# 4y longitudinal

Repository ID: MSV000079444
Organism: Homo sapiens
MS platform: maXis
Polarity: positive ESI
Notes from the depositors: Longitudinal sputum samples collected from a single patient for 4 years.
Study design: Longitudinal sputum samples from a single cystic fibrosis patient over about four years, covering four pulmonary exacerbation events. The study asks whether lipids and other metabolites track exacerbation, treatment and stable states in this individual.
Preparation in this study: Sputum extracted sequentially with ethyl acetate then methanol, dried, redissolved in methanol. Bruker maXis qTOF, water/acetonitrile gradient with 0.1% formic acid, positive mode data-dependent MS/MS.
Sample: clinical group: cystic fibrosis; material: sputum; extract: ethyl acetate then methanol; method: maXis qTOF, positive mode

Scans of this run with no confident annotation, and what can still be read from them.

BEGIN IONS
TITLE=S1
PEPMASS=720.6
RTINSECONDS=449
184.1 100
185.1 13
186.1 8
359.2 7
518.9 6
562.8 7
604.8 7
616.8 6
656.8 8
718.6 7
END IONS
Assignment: Best ion formula, uncertain: C40H83NO7P+. This scan alone may not settle the call.

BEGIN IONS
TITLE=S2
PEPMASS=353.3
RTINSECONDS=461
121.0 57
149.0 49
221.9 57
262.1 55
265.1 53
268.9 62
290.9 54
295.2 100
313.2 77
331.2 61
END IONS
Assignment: Best ion formula, uncertain: C19H38NaO4+. Another ion of the same compound would help confirm this.

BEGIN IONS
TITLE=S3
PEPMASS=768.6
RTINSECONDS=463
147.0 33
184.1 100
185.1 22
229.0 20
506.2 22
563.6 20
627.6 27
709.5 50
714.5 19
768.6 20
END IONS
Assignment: Tentatively the lipid PC O-36:4 (C44H83NO7P, [M]+).

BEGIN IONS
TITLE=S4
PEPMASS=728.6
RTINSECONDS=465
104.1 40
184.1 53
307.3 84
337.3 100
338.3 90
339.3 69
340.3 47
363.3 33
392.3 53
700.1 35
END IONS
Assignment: Best ion formula, uncertain: C41H79NO7P+.

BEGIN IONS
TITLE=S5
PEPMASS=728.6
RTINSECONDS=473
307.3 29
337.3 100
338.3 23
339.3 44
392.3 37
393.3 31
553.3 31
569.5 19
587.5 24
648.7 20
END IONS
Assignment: Best ion formula, uncertain: C41H79NO7P+.

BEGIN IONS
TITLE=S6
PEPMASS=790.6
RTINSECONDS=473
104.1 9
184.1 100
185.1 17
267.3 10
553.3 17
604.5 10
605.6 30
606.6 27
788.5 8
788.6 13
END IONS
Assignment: Best ion formula, uncertain: C42H81NO10P+.

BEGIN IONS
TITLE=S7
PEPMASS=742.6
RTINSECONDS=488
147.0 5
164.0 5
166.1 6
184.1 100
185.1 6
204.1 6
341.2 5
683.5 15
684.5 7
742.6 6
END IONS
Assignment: Best ion formula, uncertain: C42H81NO7P+. (p = 0.58)

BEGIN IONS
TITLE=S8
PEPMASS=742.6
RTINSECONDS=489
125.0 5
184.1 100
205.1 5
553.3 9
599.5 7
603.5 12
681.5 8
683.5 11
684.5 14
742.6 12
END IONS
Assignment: Likely formula C42H80NO7P ([M+H]+, ion C42H81NO7P+). (p = 0.75)

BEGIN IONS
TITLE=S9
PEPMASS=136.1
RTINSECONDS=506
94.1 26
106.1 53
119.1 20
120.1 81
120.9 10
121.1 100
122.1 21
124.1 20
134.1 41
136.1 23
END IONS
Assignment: Composition C9H14N+; not identified further.

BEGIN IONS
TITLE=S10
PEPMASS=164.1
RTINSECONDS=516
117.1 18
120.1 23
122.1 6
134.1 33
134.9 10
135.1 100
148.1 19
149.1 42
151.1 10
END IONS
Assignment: Likely formula C11H17N ([M+H]+, ion C11H18N+).

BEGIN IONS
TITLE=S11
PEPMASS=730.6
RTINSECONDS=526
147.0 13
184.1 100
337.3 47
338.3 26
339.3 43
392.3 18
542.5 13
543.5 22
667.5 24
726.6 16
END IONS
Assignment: Best ion formula, uncertain: C41H81NO7P+. This scan alone may not settle the call.

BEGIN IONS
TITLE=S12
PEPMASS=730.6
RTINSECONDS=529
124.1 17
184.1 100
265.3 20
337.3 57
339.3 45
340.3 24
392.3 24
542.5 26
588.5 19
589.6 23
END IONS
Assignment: Best ion formula, uncertain: C41H81NO7P+.

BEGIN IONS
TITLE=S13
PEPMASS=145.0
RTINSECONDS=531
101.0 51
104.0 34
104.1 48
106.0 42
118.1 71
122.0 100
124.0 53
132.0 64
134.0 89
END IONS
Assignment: Reads as inorganic or metal-containing ion. (p = 0.65)

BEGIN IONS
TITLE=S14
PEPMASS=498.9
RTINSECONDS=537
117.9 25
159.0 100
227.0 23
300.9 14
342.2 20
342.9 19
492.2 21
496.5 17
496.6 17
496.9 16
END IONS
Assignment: Reads as inorganic or metal-containing ion. (p = 0.65)

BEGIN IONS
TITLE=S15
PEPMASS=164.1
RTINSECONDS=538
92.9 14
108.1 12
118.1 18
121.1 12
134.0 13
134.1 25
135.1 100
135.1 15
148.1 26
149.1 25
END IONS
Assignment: Likely formula C11H17N ([M+H]+, ion C11H18N+). (p = 0.74)

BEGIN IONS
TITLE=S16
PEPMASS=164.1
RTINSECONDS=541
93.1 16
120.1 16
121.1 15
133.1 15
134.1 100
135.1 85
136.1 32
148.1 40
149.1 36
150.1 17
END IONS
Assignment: Likely formula C11H17N ([M+H]+, ion C11H18N+).

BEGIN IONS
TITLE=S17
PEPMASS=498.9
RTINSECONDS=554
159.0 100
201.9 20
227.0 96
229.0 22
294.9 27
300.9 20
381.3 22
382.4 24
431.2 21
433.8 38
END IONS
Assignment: Reads as inorganic or metal-containing ion. (p = 0.65)

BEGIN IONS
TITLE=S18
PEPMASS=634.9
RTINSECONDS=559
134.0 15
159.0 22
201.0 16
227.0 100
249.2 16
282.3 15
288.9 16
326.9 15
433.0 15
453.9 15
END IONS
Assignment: Reads as inorganic or metal-containing ion. (p = 0.65)

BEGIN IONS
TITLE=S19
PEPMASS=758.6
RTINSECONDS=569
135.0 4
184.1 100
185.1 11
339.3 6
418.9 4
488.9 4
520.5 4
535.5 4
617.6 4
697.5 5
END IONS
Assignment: Best ion formula, uncertain: C42H81NO8P+. (p = 0.55)

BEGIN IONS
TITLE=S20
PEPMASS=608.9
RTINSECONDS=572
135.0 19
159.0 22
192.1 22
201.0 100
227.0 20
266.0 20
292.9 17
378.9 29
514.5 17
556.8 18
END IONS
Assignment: Reads as inorganic or metal-containing ion. (p = 0.65)

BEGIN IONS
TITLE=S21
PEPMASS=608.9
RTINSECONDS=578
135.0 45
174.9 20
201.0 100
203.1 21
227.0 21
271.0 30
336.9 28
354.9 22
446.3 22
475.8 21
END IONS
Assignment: Reads as inorganic or metal-containing ion. (p = 0.65)

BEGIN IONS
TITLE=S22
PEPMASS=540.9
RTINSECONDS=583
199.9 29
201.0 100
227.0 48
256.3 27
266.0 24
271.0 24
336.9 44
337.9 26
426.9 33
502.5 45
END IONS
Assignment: Reads as inorganic or metal-containing ion. (p = 0.65)

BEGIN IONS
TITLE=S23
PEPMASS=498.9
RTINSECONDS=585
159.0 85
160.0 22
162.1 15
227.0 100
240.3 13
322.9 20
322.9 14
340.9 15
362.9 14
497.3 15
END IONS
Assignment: Reads as inorganic or metal-containing ion. (p = 0.65)

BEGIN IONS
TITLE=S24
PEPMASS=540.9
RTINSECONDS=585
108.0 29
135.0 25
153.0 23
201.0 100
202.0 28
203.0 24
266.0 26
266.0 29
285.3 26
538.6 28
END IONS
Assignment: Reads as inorganic or metal-containing ion. (p = 0.65)

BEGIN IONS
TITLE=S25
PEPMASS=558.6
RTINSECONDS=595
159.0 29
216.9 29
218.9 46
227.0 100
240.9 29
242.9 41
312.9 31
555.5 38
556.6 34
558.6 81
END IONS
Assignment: Reads as inorganic or metal-containing ion. (p = 0.65)

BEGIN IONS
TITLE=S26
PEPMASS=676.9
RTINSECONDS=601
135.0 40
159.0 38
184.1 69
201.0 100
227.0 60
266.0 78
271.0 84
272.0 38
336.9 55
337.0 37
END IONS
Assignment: Reads as inorganic or metal-containing ion. (p = 0.65)

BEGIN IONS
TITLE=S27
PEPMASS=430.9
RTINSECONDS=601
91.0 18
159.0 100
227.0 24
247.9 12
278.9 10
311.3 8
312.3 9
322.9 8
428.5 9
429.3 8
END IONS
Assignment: Reads as inorganic or metal-containing ion. (p = 0.80)

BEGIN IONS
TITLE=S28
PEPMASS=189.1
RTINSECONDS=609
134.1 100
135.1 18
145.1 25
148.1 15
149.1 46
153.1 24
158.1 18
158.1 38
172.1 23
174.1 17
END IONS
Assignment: Composition C12H17N2+; not identified further. This scan alone may not settle the call.

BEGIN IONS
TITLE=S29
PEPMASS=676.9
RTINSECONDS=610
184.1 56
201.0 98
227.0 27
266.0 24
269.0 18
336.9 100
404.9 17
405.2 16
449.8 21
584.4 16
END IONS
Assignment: Reads as inorganic or metal-containing ion. (p = 0.65)

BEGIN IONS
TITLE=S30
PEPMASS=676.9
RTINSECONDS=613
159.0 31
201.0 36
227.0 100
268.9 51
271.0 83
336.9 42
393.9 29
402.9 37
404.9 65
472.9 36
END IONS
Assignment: Reads as inorganic or metal-containing ion. (p = 0.65)

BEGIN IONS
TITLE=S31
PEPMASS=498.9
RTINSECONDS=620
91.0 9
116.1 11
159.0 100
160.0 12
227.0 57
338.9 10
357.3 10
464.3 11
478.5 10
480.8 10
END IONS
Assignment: Reads as inorganic or metal-containing ion. (p = 0.65)

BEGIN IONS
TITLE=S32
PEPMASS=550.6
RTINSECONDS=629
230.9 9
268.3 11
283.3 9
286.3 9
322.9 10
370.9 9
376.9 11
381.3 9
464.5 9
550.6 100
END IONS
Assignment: Reads as inorganic or metal-containing ion. (p = 0.65)

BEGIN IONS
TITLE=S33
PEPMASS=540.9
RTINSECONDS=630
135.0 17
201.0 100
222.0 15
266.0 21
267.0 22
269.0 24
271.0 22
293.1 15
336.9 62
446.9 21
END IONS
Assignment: Reads as inorganic or metal-containing ion. (p = 0.65)

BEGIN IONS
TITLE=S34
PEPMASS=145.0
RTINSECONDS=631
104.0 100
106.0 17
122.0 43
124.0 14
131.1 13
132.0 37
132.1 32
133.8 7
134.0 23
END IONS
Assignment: Reads as inorganic or metal-containing ion. (p = 0.80)
